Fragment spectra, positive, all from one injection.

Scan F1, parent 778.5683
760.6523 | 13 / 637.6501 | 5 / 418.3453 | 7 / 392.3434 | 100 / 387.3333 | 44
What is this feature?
Ion formula probably C45H81NO7P+. tR 58.8 min.
Fragment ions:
- m/z 418.3453 C30H44N+

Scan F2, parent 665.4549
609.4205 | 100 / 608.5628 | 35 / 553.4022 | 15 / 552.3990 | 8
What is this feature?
Tentatively Tris(2,4-di-tert-butylphenyl)phosphate, CC(C)(C)c1ccc(OP(=O)(Oc2ccc(C(C)(C)C)cc2C(C)(C)C)Oc2ccc(C(C)(C)C)cc2C(C)(C)C)c(C(C)(C)C)c1 (C42H63O4P, [M+H]+). What was isolated is the M+2 isotope of that ion. Estimated probability 0.51. tR 58.8 min.

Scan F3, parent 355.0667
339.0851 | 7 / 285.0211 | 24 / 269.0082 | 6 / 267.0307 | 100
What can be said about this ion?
Reads as inorganic or metal-containing ion. This scan alone may not settle the call. Estimated probability 0.62. tR 58.9 min.

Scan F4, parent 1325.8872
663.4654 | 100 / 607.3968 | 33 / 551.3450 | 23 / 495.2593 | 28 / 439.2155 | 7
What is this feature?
Ion formula probably C84H127O8P2+. Another ion of the same compound would help confirm this. Some main peaks are unassigned, so the spectrum may be mixed. tR 58.9 min.

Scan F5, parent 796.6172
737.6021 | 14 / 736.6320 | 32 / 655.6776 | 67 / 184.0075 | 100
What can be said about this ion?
Ion formula probably C46H87NO7P+. This scan alone may not settle the call. Estimated probability 0.71. tR 59.0 min.

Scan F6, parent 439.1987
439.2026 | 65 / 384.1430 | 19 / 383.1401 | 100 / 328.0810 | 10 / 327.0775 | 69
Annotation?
Ion formula probably C26H32O4P+. Possibly formed in the source. Estimated probability 0.78. tR 59.0 min.
Fragment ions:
- m/z 327.0775 C18H16O4P+ (C8H16 lost)
- m/z 383.1401 C22H24O4P+ (C4H8 lost)
- m/z 439.2026 C26H32O4P+ precursor

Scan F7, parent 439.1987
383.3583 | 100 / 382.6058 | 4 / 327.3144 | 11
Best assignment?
Ion formula probably C26H32O4P+. This scan alone may not settle the call. Some main peaks are unassigned, so the spectrum may be mixed. tR 59.0 min.

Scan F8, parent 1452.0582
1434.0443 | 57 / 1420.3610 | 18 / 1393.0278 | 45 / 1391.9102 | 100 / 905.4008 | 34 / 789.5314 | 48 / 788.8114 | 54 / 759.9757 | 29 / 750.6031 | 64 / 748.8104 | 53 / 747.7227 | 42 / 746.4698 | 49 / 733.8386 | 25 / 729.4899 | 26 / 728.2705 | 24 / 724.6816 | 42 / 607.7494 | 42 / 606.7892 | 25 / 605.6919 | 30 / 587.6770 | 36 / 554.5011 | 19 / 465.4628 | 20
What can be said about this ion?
Ion formula probably C79H154NO17P2+. What was isolated is the M+1 isotope of that ion. tR 59.0 min.

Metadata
Species: Homo sapiens
MS platform: LTQ Orbitrap Velos
Study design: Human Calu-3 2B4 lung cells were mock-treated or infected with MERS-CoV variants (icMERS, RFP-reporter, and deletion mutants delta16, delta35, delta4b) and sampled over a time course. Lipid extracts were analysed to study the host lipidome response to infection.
Material: Calu-3 2B4 cells
Time: 24 hours
Treatment: MERS-CoV delta4b mutant infection
Method: lipidomics, positive mode
Study: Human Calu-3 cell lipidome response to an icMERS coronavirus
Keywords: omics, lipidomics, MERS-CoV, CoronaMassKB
